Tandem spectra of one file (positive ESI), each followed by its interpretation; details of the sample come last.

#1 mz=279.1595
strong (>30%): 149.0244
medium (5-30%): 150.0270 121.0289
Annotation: [M+H]+ of C16H22O4; a weak lead is Dibutyl phthalate, CCCCOC(=O)c1ccccc1C(=O)OCCCC or something close to it. Class: Benzene and substituted derivatives. Estimated probability 0.52. Retention 7.0 min.
Assigned peaks: 121.0289 = C7H5O2+; 149.0244 = C8H5O3+
Candidates for C16H22O4 [M+H]+, with the chance of each: Dibutyl phthalate, CCCCOC(=O)c1ccccc1C(=O)OCCCC: 52%; Diisobutyl phthalate, CC(C)COC(=O)c1ccccc1C(=O)OCC(C)C: 15%; MEHP, CCCCC(CC)COC(=O)c1ccccc1C(=O)O: 3%; something else: 30%

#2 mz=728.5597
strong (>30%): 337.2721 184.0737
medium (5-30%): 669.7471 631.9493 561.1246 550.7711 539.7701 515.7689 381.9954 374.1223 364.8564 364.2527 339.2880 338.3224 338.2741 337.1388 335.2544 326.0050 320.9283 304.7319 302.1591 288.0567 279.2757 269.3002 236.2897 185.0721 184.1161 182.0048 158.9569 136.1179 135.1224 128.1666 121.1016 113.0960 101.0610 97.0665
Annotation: Tentative composition C41H79NO7P+. Estimated probability 0.57. Retention 7.8 min.
Assigned peaks: 97.0665 = C6H9O+; 101.0610 = C5H9O2+; 113.0960 = C7H13O+; 121.1016 = C9H13+; 184.0737 = C5H15NO4P+; 337.2721 = C21H37O3+; 339.2880 = C21H39O3+

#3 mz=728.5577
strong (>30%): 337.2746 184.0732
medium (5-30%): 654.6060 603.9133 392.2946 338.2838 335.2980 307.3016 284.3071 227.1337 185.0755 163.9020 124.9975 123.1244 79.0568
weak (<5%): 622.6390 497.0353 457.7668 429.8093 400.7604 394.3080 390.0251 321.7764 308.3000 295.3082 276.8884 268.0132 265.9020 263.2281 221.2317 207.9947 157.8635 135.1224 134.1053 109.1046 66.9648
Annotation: Tentative composition C41H79NO7P+. Class: Glycerophospholipids. Estimated probability 0.57. Retention 8.1 min.
Assigned peaks: 184.0732 = C5H15NO4P+; 307.3016 = C21H39O+; 335.2980 = C22H39O2+; 337.2746 = C21H37O3+

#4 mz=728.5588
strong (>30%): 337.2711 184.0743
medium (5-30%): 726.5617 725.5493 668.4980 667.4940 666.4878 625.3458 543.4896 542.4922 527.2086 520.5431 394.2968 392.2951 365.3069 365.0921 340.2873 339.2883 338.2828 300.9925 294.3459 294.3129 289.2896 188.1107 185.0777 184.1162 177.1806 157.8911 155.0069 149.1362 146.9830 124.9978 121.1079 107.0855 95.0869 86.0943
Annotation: Tentative composition C41H79NO7P+. Class: Glycerophospholipids. Estimated probability 0.74. Retention 8.6 min.
Assigned peaks: 95.0869 = C7H11+; 107.0855 = C8H11+; 146.9830 = C4H4O4P+; 289.2896 = C21H37+; 337.2711 = C21H37O3+; 339.2883 = C21H39O3+; 340.2873 = C20H38NO3+; 365.3069 = C23H41O3+; 394.2968 = C23H40NO4+; 520.5431 = C35H70NO+; 542.4922 = C36H64NO2+; 666.4878 = C38H69NO6P+ loss of C3H10O; 668.4980 = C38H71NO6P+ loss of C3H8O

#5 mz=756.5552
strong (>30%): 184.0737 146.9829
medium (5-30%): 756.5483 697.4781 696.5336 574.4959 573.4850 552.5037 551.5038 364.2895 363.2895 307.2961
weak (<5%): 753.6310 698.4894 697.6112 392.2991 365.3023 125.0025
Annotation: Likely the lipid PC 34:3 (C42H78NO8P, [M+H]+). Estimated probability 0.79. Retention 8.7 min.
Assigned peaks: 146.9829 = C4H4O4P+; 184.0737 = C5H15NO4P+; 363.2895 = C23H39O3+; 365.3023 = C23H41O3+; 551.5038 = C35H67O4+; 696.5336 = C40H75NO6P+ loss of C2H4O2; 697.4781 = C39H70O8P+ loss of C3H9N; 756.5483 = precursor

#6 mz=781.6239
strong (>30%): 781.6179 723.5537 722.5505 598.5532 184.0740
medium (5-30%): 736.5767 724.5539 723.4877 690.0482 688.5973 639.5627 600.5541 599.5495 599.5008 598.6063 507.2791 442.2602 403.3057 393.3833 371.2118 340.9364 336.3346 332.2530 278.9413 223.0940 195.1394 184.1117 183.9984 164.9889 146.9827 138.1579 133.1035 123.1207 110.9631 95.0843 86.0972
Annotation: Tentative composition C43H87N2NaO6P+. This ion alone may not settle the call. Estimated probability 0.78. Retention 9.0 min.
Assigned peaks: 86.0972 = C5H12N+; 146.9827 = C2H5NaO4P+; 183.9984 = CH8NNaO6P+; 195.1394 = C12H19O2+; 688.5973 = C40H83NO5P+ loss of C3H4NNaO; 722.5505 = C40H78NNaO6P+ loss of C3H9N; 781.6179 = precursor

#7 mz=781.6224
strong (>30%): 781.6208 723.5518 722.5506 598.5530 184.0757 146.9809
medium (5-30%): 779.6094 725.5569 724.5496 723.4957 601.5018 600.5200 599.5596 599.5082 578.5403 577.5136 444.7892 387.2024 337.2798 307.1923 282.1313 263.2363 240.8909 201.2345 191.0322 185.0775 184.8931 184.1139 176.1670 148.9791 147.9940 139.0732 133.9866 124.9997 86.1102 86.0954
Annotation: A weak lead: SM 40:4;O2, C45H85N2O6P, [M+H]+. Estimated probability 0.57. Retention 9.0 min.
Assigned peaks: 86.0954 = C5H12N+; 184.0757 = C12H10NO+; 184.1139 = C13H14N+; 201.2345 = C12H29N2+; 263.2363 = C18H31O+; 722.5506 = C42H77NO6P+ loss of C3H9N; 723.5518 = C41H76N2O6P+ loss of C4H10; 781.6208 = precursor

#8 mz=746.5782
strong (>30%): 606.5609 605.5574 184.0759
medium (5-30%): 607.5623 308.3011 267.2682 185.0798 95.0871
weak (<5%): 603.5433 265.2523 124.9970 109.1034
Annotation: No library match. Tentative formulas, best first: C41H80NO10+ 0.21. Neutral losses: C2H8NO4P to 605.5574. Small ions: 95.0871 C7H11+. Retention 9.3 min.

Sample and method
Instrument: maXis
Sample metadata: run type: blank; method: RPLC positive mode, maXis impact HD
Title: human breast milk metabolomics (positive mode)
Tags: breast milk, prenatal, drugs
